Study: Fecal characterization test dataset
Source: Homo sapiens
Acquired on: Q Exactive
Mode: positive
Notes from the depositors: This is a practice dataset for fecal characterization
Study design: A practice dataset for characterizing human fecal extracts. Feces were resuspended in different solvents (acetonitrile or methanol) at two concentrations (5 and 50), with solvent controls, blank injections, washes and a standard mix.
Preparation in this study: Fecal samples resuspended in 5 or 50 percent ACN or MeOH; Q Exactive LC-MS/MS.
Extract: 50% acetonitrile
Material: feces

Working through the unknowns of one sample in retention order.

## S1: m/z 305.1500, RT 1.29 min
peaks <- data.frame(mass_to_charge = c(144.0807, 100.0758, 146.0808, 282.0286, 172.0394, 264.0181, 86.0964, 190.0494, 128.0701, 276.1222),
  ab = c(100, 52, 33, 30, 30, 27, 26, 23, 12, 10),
  ann = c("C10H10N+", "C5H10NO+", "C6H12NO3+", NA, "C10H6NO2+", NA, "C5H12N+", "C10H8NO3+", "C6H10NO2+", "C15H18NO4+"))
-> Likely formula C16H20N2O4 ([M+H]+, ion C16H21N2O4+). A better scan would help confirm this. Estimated probability 0.76.

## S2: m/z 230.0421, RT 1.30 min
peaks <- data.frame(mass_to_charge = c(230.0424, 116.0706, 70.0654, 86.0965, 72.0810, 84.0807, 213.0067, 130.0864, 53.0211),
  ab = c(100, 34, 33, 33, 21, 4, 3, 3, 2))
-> Ranked ion formulas (unconfirmed): C5H13NO7P+ 0.68; C7H13KNO5+ 0.16. If C5H13NO7P+: fragments: 116.0706 C5H10NO2+, 84.0807 C5H10N+, 72.0810 C4H10N+, 70.0654 C4H8N+. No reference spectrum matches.

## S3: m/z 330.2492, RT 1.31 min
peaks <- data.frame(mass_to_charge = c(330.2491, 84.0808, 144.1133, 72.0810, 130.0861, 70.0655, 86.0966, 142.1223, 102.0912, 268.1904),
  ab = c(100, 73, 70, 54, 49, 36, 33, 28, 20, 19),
  ann = c("C15H32N5O3+ (precursor)", "C5H10N+", "C6H14N3O+", "C4H10N+", "C6H12NO2+", "C4H8N+", "C5H12N+", "C8H16NO+", "C5H12NO+", NA))
-> Tentative composition C15H32N5O3+. Estimated probability 0.75.

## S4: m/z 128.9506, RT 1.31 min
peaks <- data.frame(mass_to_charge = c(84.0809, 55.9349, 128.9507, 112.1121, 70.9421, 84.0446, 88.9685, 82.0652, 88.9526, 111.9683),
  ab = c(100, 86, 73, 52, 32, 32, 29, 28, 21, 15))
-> Reads as inorganic or metal-containing ion. Estimated probability 0.80.

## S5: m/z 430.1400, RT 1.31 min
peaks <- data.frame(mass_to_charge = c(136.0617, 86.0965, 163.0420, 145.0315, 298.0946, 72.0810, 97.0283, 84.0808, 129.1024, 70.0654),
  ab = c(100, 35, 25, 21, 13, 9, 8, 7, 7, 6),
  ann = c("C5H6N5+", "C5H12N+", "C6H11O3S+", "C6H9O2S+", NA, "C4H10N+", "C5H5O2+", "C5H10N+", "C6H13N2O+", "C4H8N+"))
-> Likely formula C16H23N5O7S ([M+H]+, ion C16H24N5O7S+). Estimated probability 0.87.
Possible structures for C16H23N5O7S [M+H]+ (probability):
  CSCC1OC(n2cnc3c(NC4OC(CO)C(O)C4O)ncnc32)C(O)C1O (in silico) (0.20)
  other (0.80)

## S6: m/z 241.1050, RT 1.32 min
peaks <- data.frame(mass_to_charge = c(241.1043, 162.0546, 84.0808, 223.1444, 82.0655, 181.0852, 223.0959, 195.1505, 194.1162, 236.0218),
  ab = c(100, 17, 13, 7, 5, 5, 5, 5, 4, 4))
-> Mass differences fit H2O to 223.0959, C2H4O2 to 181.0852. Low-mass fragments fit 84.0808 C5H10N+, 82.0655 C5H8N+. Formula: undetermined. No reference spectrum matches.

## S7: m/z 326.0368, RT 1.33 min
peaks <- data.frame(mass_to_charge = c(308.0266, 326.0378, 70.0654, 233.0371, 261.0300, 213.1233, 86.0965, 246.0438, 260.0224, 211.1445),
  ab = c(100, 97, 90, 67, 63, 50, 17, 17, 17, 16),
  ann = c("C11H10N5O2S2+", "C11H12N5O3S2+ (precursor)", "C4H8N+", NA, NA, NA, NA, "C10H8N5OS+", NA, NA))
-> [M+H]+ of C11H11N5O3S2, probably Urothion, CSc1c(C(O)CO)sc2nc3nc(N)[nH]c(=O)c3nc12. Likely class: Pteridines and derivatives. Estimated probability 0.75.
Possible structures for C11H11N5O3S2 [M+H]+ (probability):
  Urothion, CSc1c(C(O)CO)sc2nc3nc(N)[nH]c(=O)c3nc12 (0.75)
  other (0.25)

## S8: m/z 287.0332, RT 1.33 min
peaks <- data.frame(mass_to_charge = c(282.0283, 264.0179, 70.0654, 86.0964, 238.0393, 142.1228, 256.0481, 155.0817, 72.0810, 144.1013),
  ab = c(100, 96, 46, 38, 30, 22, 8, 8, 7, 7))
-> Low-mass fragments fit 86.0964 C5H12N+, 72.0810 C4H10N+, 70.0654 C4H8N+. Formula: undetermined. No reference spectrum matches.

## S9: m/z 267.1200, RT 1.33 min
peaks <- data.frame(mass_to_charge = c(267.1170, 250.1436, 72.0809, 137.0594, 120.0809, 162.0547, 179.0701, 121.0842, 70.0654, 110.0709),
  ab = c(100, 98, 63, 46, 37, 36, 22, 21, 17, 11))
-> Low-mass fragments fit 120.0809 C8H10N+, 110.0709 C5H8N3+, 72.0809 C4H10N+, 70.0654 C4H8N+. Formula: undetermined. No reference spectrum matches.

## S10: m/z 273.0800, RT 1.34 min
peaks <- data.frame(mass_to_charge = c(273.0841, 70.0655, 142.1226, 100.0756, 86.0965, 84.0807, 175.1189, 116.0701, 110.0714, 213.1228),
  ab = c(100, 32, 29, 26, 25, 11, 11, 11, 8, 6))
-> Low-mass fragments fit 70.0655 C4H8N+. Formula: undetermined. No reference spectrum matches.

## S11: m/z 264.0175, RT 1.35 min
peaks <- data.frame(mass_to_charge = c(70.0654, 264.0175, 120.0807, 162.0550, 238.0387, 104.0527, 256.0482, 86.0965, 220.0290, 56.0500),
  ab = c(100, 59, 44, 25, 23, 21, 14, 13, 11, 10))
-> Mass differences fit CO2 to 220.0290. Low-mass fragments fit 70.0654 C4H8N+, 56.0500 C3H6N+. Formula: undetermined. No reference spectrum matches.

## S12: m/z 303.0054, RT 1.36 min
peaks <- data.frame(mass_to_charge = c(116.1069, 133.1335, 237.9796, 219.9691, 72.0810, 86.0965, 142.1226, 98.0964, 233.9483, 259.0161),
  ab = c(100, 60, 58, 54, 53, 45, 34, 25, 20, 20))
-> Mass differences fit CO2 to 259.0161. Low-mass fragments fit 98.0964 C6H12N+, 86.0965 C5H12N+, 72.0810 C4H10N+. Formula: undetermined. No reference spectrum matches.

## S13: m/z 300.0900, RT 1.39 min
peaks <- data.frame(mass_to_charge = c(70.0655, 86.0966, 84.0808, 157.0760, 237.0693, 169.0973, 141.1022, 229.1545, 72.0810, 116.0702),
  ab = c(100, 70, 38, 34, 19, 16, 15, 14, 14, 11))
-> Low-mass fragments fit 157.0760 C10H9N2+, 116.0702 C5H10NO2+, 86.0966 C5H12N+, 84.0808 C5H10N+, 72.0810 C4H10N+, 70.0655 C4H8N+. Formula: undetermined. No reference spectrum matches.

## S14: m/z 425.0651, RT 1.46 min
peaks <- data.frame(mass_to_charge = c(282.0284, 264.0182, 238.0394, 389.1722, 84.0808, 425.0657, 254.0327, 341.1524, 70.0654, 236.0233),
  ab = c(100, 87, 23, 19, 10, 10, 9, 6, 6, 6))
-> Low-mass fragments fit 84.0808 C5H10N+, 70.0654 C4H8N+. Formula: undetermined. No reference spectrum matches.

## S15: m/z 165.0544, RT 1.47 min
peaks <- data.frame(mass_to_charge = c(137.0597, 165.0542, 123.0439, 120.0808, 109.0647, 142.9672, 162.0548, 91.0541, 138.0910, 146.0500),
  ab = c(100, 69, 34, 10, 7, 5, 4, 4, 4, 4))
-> Mass differences fit CO to 137.0597, C2H2O to 123.0439. Ranked ion formulas (unconfirmed): C9H9O3+ 0.91. If C9H9O3+: assigned ions: 137.0597 C8H9O2+, 123.0439 C7H7O2+, 109.0647 C7H9O+, 91.0541 C7H7+. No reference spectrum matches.

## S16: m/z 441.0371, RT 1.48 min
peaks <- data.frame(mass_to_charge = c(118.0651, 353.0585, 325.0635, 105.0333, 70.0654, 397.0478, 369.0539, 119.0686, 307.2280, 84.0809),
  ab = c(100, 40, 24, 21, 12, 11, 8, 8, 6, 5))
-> Mass differences fit CO2 to 397.0478. Low-mass fragments fit 118.0651 C8H8N+, 84.0809 C5H10N+, 70.0654 C4H8N+. Ranked ion formulas (unconfirmed): C12H17N4O10S2+ 0.20. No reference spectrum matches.

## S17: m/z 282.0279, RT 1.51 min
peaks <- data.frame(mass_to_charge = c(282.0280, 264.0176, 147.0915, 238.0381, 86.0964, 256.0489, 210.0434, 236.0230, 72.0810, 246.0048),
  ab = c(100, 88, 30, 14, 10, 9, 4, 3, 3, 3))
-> Reads as metal adduct ion. Estimated probability 0.64.

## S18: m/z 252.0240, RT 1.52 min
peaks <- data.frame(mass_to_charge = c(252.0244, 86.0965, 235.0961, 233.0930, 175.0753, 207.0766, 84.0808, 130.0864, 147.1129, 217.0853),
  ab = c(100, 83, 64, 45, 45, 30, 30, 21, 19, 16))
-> Formula: undetermined. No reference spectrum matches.

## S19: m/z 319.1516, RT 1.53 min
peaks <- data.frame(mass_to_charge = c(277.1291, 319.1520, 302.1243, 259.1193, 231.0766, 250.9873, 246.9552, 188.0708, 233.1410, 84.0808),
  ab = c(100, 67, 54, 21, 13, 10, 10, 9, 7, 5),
  ann = c("C13H17N4O3+", "C14H19N6O3+ (precursor)", "C14H16N5O3+", "C13H15N4O2+", "C12H11N2O3+", NA, NA, "C11H10NO2+", NA, "C5H10N+"))
-> Tentative composition C14H19N6O3+. A better scan would help confirm this. Estimated probability 0.68.

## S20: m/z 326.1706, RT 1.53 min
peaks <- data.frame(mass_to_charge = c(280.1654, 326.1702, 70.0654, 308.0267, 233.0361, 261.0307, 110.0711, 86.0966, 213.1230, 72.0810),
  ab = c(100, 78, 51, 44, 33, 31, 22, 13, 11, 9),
  ann = c("C14H22N3O3+", "C15H24N3O5+ (precursor)", "C4H8N+", NA, NA, NA, "C5H8N3+", "C5H12N+", "C10H17N2O3+", "C4H10N+"))
-> Likely formula C15H23N3O5 ([M+H]+, ion C15H24N3O5+). A better scan would help confirm this. Estimated probability 0.77.

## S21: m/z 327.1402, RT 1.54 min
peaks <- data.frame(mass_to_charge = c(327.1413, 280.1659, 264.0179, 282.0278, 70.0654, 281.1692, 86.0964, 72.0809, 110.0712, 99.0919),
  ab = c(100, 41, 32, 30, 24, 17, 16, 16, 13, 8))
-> Low-mass fragments fit 110.0712 C5H8N3+, 99.0919 C5H11N2+, 86.0964 C5H12N+, 72.0809 C4H10N+, 70.0654 C4H8N+. Formula: undetermined. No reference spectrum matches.

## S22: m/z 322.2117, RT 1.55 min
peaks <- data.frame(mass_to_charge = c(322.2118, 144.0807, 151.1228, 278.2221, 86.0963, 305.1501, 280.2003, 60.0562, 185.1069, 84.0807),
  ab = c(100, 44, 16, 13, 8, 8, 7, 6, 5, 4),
  ann = c("C17H28N3O3+ (precursor)", "C10H10N+", "C9H15N2+", "C16H28N3O+", "C5H12N+", NA, NA, NA, NA, "C5H10N+"))
-> Tentative composition C17H28N3O3+. Estimated probability 0.66.

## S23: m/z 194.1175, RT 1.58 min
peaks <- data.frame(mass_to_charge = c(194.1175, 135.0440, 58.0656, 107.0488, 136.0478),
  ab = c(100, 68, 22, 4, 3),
  ann = c("C11H16NO2+ (precursor)", "C8H7O2+", "C3H8N+", "C7H7O+", NA))
-> Tentatively (4-carboxyphenyl)methyl-trimethylazanium, C[N+](C)(C)Cc1ccc(C(=O)O)cc1 or a related isomer (C11H16NO2, [M]+). Estimated probability 0.52.
Possible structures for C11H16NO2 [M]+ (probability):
  (4-carboxyphenyl)methyl-trimethylazanium, C[N+](C)(C)Cc1ccc(C(=O)O)cc1 (0.35)
  (3-carboxyphenyl)methyl-trimethylazanium, C[N+](C)(C)Cc1cccc(C(=O)O)c1 (0.06)
  other (0.59)

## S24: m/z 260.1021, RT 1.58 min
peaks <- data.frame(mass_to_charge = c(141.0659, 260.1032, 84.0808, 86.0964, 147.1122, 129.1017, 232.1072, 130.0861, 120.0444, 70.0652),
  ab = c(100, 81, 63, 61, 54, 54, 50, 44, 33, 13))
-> Mass differences fit CO to 232.1072. Ranked ion formulas (unconfirmed): C13H14N3O3+ 0.52. Top candidate: [M+H]+ of C13H13N3O3. If C13H14N3O3+: assigned ions: 232.1072 C12H14N3O2+, 141.0659 C6H9N2O2+, 120.0444 C7H6NO+, 84.0808 C5H10N+, 70.0652 C4H8N+. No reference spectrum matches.

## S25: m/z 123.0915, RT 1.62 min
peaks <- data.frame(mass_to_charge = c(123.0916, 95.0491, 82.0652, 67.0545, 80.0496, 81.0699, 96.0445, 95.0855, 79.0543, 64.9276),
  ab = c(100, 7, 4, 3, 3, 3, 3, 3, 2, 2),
  ann = c("C7H11N2+ (precursor)", NA, "C5H8N+", "C5H7+", "C5H6N+", "C6H9+", NA, NA, "C6H7+", NA))
-> Ion formula C7H11N2+; adduct and structure open. Estimated probability 0.99.

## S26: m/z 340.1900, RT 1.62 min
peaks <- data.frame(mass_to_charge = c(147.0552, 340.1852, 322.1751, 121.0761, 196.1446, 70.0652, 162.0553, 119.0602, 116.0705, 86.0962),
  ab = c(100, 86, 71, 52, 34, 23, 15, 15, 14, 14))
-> Low-mass fragments fit 121.0761 C7H9N2+, 119.0602 C7H7N2+, 116.0705 C5H10NO2+, 86.0962 C5H12N+, 70.0652 C4H8N+. Formula: undetermined. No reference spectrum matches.

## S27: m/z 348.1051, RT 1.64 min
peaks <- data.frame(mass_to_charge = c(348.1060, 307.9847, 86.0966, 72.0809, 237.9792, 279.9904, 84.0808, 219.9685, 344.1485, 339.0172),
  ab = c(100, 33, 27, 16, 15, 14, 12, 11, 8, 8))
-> Low-mass fragments fit 86.0966 C5H12N+, 84.0808 C5H10N+, 72.0809 C4H10N+. Formula: undetermined. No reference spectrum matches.

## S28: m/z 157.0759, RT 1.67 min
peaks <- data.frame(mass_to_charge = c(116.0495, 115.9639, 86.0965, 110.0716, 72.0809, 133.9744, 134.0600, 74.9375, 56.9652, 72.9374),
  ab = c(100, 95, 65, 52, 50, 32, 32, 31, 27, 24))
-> Tentative composition C10H9N2+. This spectrum alone may not be enough to confirm it. Some main peaks are unassigned, so the spectrum may be mixed.

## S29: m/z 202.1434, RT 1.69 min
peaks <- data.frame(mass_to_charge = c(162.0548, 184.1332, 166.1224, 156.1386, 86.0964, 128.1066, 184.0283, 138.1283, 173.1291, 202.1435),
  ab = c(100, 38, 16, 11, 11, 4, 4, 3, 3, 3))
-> Likely formula C10H19NO3 ([M+H]+, ion C10H20NO3+). Some main peaks are unassigned, so the spectrum may be mixed.

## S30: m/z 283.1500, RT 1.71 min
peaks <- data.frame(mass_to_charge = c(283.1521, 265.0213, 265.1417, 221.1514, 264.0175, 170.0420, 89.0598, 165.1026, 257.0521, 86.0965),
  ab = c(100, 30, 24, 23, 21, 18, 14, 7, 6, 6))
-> Low-mass fragments fit 89.0598 C4H9O2+, 86.0965 C5H12N+. Formula: undetermined. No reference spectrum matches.
